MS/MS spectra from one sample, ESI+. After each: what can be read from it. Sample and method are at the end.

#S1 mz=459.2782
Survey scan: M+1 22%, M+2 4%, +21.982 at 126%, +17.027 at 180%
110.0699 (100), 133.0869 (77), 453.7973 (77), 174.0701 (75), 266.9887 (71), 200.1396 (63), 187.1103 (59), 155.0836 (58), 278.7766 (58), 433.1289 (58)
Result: Best ion formula, uncertain: C20H43O11+. This scan alone may not settle the call. Some main peaks are unassigned, so the spectrum may be mixed. Retention time: 8.0 min. CE 15.

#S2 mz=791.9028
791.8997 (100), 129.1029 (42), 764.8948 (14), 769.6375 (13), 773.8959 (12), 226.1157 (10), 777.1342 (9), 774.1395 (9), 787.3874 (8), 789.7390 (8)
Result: Losses from the precursor: HCN to 764.8948. The spectrum may be mixed. Retention time: 7.9 min. CE 15.

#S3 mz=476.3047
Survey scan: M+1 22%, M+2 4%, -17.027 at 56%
133.0865 (100) C6H13O3+ (piece *CCOCCOCCO), 459.2798 (58) C20H43O11+ loss of NH3, 177.1125 (32) C8H17O4+ (piece *CCOCCOCCOCCO), 460.2826 (19), 177.1071 (11), 415.2499 (8), 444.9293 (6), 117.0910 (6) C6H13O2+, 156.0797 (6), 187.2082 (6)
Result: [M+NH4]+ of C20H42O11, probably decaethylene glycol, OCCOCCOCCOCCOCCOCCOCCOCCOCCOCCO. Retention time: 8.0 min. CE 15.
Possible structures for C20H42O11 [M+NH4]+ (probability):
decaethylene glycol, OCCOCCOCCOCCOCCOCCOCCOCCOCCOCCO: 0.85
other: 0.15

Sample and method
Acquired on: Waters SYNAPT G2-S
